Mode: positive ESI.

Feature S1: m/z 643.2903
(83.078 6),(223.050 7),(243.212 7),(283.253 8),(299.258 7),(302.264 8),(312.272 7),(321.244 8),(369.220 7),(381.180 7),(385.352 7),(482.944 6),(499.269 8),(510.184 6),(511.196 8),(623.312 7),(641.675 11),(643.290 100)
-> Best ion formula, uncertain: C33H50NaO7P2+. Another ion of the same compound would help confirm this. Observed at 9.7 min.

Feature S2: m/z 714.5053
(97.028 14) C5H5O2+,(105.065 15),(133.098 17),(143.112 16),(179.987 17),(184.071 45),(195.003 20),(243.209 21) C18H27+,(265.255 17),(317.243 21),(522.466 15),(569.224 14),(572.468 17) C36H62NO4+,(573.486 100) C37H65O4+,(574.493 48) C33H69NO4P+,(575.503 27) C37H67O4+,(576.522 18),(577.517 91) C37H69O4+
-> Best ion formula, uncertain: C39H73NO8P+. Likely class: Glycerophospholipids. Observed at 9.6 min.

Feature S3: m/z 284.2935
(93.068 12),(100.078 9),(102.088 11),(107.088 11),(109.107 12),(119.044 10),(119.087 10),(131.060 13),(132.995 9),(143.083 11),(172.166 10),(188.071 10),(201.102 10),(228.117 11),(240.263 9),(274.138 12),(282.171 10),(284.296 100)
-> Best ion formula, uncertain: C18H38NO+. A better scan would help confirm this. Much of the strong signal is not assigned to this ion. Observed at 9.1 min.

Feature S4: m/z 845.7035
(180.123 5) C7H18NO4+,(184.072 100),(186.078 10),(189.103 6),(201.165 5),(274.132 5),(341.311 7),(399.247 6),(488.356 6),(659.590 6),(661.624 9),(662.623 10),(715.591 6),(723.493 6),(782.573 14),(783.566 7),(789.470 8),(841.687 6)
-> A weak lead: PC O-40:2, C48H94NO7P, [M+NH4]+. A better scan would help confirm this. Observed at 9.3 min.

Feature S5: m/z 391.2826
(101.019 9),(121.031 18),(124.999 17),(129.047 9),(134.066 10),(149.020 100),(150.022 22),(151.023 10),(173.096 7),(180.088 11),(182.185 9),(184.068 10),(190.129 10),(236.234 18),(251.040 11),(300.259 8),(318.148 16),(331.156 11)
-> Composition C24H39O4+; not identified further. A better scan would help confirm this. Much of the strong signal is not assigned to this ion. Observed at 9.8 min.

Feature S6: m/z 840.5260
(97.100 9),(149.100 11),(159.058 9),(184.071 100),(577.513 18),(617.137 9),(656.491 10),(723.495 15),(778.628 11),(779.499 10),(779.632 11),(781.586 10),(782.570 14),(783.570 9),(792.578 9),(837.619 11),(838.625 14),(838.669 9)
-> Low-mass fragments fit 97.100 C7H13+. No formula scored well. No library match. Observed at 9.3 min.

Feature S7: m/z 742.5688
(95.081 9),(109.100 11) C8H13+,(123.114 9),(146.981 11),(164.004 13),(184.071 100),(185.077 14),(265.253 11) C18H33O+,(308.291 8) C20H38NO+,(339.286 10) C21H39O3+,(537.520 8) C35H69O3+,(559.468 10) C36H63O4+,(603.534 66) C39H71O4+,(604.535 24),(605.547 40) C39H73O4+,(683.493 16),(697.491 8),(742.570 12) C42H81NO7P+ (precursor)
-> A weak lead: PC O-34:3, C42H80NO7P, [M+H]+. A better scan would help confirm this. Observed at 9.7 min.

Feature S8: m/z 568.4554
(82.072 14),(88.033 12),(102.089 14),(123.112 16),(135.122 14),(145.016 10),(155.013 12),(310.315 18),(311.295 38) C20H39O2+,(311.370 12),(341.305 13) C21H41O3+,(368.350 100) C23H46NO2+,(368.402 12),(369.353 13),(394.360 21),(461.331 11),(523.326 12),(568.461 22)
-> Best ion formula, uncertain: C33H62NO6+. Observed at 8.5 min.

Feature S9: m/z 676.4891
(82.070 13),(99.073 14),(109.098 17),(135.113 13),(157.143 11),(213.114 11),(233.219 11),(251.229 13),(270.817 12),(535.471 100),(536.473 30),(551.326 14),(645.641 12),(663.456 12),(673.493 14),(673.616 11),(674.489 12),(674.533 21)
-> Composition C36H71NO8P+; not identified further. Much of the strong signal is not assigned to this ion. Observed at 9.7 min.

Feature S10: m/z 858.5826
(72.102 16),(86.093 13),(87.099 15),(124.999 17) C2H6O4P+,(131.067 13),(174.070 14),(184.072 100),(283.019 28) C8H12O9P+,(339.286 15) C21H39O3+,(437.240 14),(601.502 13) C35H69O7+,(603.531 16) C39H71O4+,(605.554 16),(675.512 39),(675.632 17) C44H83O4+,(799.510 42) C43H76O11P+ (C3H9N lost),(800.510 49) C42H75NO11P+ (C4H10 lost),(858.579 43) C46H85NO11P+ (precursor)
-> Best ion formula, uncertain: C46H85NO11P+. Observed at 8.6 min.
Possible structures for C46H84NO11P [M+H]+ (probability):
0.04 CCCCCCCCCCCCCCCCCC(=O)OCC(COP(=O)([O-])OCC[N+](C)(C)C)OC(=O)CCCC=CCC1C2CC(OO2)C1C=CC(O)CCCCC
0.04 CCCCCCCCC=CCCCCCCCCOCC(COP(=O)([O-])OCC[N+](C)(C)C)OC(=O)CCCC=CCC1C2CC(OO2)C1C=CC(CCCCC)OO
0.03 CCCCCCCCC=CCCCCCCC=COC(COC(=O)CCCC=CCC1C(O)CC(O)OC1C=CC(O)CCCCC)COP(=O)([O-])OCC[N+](C)(C)C
0.03 CCC=CCC(C=CC1C2CC(OO2)C1CC=CCCCC(=O)OC(COCCCCCCCCCCCCCCCCCC)COP(=O)([O-])OCC[N+](C)(C)C)OO
0.86 other

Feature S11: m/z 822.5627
(146.981 25),(174.149 15) C9H20NO2+,(184.072 100),(185.074 35),(186.074 15),(218.067 14),(276.212 16),(371.302 14),(590.516 14),(639.482 23),(682.506 17),(761.587 21),(763.555 20),(764.482 16) C42H71NO9P+ (C4H10 lost),(764.579 17),(765.522 14),(765.599 15),(819.651 16)
-> Best ion formula, uncertain: C46H81NO9P+. Likely class: Glycerophospholipids. Observed at 9.4 min.

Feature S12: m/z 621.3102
(193.039 32) C3H15O5P2+,(197.133 21) C15H17+,(200.121 18),(215.143 28) C15H19O+,(223.050 100),(231.075 22),(241.060 22) C11H14O4P+,(243.172 21) C17H23O+,(272.202 20),(279.111 80) C8H25O6P2+,(280.110 23),(321.030 20),(335.178 31),(453.122 43) C21H27O7P2+,(509.185 88) C25H35O7P2+,(510.189 37),(565.249 30) C29H43O7P2+ (C4H8 lost),(619.610 26)
-> Likely formula C33H50O7P2 ([M+H]+, ion C33H51O7P2+). A better scan would help confirm this. Observed at 9.8 min.
Possible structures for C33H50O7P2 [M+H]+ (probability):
0.40 CC(C)(C)c1ccc(OP2OCC3(CO2)COP(=O)(Oc2ccc(C(C)(C)C)cc2C(C)(C)C)OC3)c(C(C)(C)C)c1
0.60 other

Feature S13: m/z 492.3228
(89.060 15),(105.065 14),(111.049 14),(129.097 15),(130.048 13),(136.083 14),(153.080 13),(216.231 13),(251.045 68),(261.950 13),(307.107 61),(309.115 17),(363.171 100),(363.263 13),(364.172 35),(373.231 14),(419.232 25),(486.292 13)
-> Best ion formula, uncertain: C28H47NO4P+. The call may need more than this one scan. Observed at 8.3 min.

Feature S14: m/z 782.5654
(86.093 6),(146.979 20),(184.072 100),(185.073 6),(577.518 6) C37H69O4+,(578.526 3),(579.526 5),(597.489 14),(599.497 13),(600.509 9),(601.523 3),(721.478 5),(722.478 7),(722.538 4),(723.490 13) C41H72O8P+ (C3H9N lost),(724.497 8),(780.546 10),(782.570 26) C44H81NO8P+ (precursor)
-> Best ion formula, uncertain: C44H81NO8P+. Observed at 8.2 min.

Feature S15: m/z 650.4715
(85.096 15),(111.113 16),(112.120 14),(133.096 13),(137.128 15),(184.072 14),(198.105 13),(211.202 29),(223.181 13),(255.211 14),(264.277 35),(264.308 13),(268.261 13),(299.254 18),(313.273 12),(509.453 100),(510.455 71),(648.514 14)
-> Best ion formula, uncertain: C34H69NO8P+. Observed at 9.1 min.

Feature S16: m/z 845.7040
(97.096 5),(104.108 6) C5H14NO+,(118.089 6),(146.983 5) C4H4O4P+,(184.071 100),(185.077 12),(186.073 5),(204.078 5),(211.111 5) C15H15O+,(241.099 6),(315.174 5),(339.314 6),(408.238 5),(421.224 5),(605.549 5),(661.612 15),(664.625 5) C42H82NO4+,(782.570 7)
-> Best ion formula, uncertain: C48H98N2O7P+. A better scan would help confirm this. Observed at 8.7 min.

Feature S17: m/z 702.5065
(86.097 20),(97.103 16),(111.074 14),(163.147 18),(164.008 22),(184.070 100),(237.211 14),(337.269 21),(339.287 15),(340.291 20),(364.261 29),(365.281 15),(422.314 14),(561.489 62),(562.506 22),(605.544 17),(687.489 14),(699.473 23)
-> Best ion formula, uncertain: C38H73NO8P+. Observed at 9.1 min.

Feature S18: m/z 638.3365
(213.162 7) C16H21+,(215.142 11) C15H19O+,(223.049 42) C4H17O6P2+,(271.204 30) C19H27O+,(272.208 9),(279.115 35),(280.121 7),(297.122 9) C15H22O4P+,(335.177 37),(453.122 36) C21H27O7P2+,(454.129 6),(509.185 100) C25H35O7P2+,(510.187 36),(511.195 8) C25H37O7P2+,(565.248 43) C29H43O7P2+ (C4H11N lost),(566.249 24),(621.308 48) C33H51O7P2+ (NH3 lost),(622.312 21)
-> Tentatively CC(C)(C)c1ccc(OP2OCC3(CO2)COP(=O)(Oc2ccc(C(C)(C)C)cc2C(C)(C)C)OC3)c(C(C)(C)C)c1 (C33H50O7P2, [M+NH4]+). Observed at 9.8 min.
Possible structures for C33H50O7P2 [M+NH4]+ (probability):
0.53 CC(C)(C)c1ccc(OP2OCC3(CO2)COP(=O)(Oc2ccc(C(C)(C)C)cc2C(C)(C)C)OC3)c(C(C)(C)C)c1
0.47 other

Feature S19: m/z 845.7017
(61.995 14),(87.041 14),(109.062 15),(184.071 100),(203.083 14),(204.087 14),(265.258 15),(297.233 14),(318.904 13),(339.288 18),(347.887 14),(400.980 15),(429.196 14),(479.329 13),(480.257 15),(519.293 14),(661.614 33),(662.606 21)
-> Best ion formula, uncertain: C48H98N2O7P+. A better scan would help confirm this. Observed at 7.9 min.

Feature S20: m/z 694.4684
(86.095 15),(164.871 18),(184.074 100),(185.074 31),(217.158 14) C15H21O+,(267.266 15) C18H35O+,(339.288 16) C21H39O3+,(387.193 17),(410.208 17),(417.171 12),(421.278 13),(421.323 14),(434.672 16),(452.236 14) C20H39NO8P+,(510.001 19),(553.472 15) C34H66O3P+,(681.411 14),(694.473 26)
-> Likely the lipid PS 29:0 (C35H68NO10P, [M+H]+). A better scan would help confirm this. Observed at 8.1 min.

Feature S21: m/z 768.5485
(95.079 14),(97.065 14) C6H9O+,(109.097 16),(139.142 15),(184.072 100),(194.998 32),(229.137 14),(307.112 14),(315.198 14),(467.376 23),(468.372 26),(577.521 16),(589.489 23),(590.490 17),(625.524 14),(627.534 51) C41H71O4+,(628.524 21),(766.536 23)
-> Best ion formula, uncertain: C43H79NO8P+. Likely class: Glycerophospholipids. A better scan would help confirm this. Observed at 7.9 min.

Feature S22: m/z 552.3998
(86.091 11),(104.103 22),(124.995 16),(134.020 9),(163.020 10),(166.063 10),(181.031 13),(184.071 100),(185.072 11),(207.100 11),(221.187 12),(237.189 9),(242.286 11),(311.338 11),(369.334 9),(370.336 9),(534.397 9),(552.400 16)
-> Best ion formula, uncertain: C28H59NO7P+. Observed at 8.2 min.

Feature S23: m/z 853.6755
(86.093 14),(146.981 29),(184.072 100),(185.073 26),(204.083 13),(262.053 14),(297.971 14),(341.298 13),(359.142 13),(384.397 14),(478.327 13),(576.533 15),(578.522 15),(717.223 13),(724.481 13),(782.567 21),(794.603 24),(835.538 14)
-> Best ion formula, uncertain: C49H94N2O7P+. A better scan would help confirm this. Observed at 8.8 min.

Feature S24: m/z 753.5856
(124.997 13) C4HN2O3+,(146.979 68),(184.072 100),(186.070 8),(305.209 9) C19H29O3+,(310.970 9),(313.268 10),(387.291 9),(461.668 10),(521.381 9),(551.506 21),(570.524 15) C38H68NO2+,(573.492 40),(574.483 11),(695.518 11),(697.475 26),(698.497 15),(721.600 10)
-> Best ion formula, uncertain: C43H82N2O6P+. A better scan would help confirm this. Observed at 9.2 min.

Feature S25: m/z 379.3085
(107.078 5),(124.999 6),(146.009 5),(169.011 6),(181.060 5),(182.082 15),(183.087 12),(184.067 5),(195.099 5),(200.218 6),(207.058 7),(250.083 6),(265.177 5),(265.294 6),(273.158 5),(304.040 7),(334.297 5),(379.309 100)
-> Best ion formula, uncertain: C24H40N2Na+. A better scan would help confirm this. Observed at 7.9 min.

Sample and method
Study organism: Homo sapiens
Instrument: maXis
Preparation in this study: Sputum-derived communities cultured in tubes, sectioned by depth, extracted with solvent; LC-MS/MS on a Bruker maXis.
Sample: material: sputum culture section; treatment: tobramycin
Dataset: 3D WinCF Tubes
Keywords: cystic fibrosis
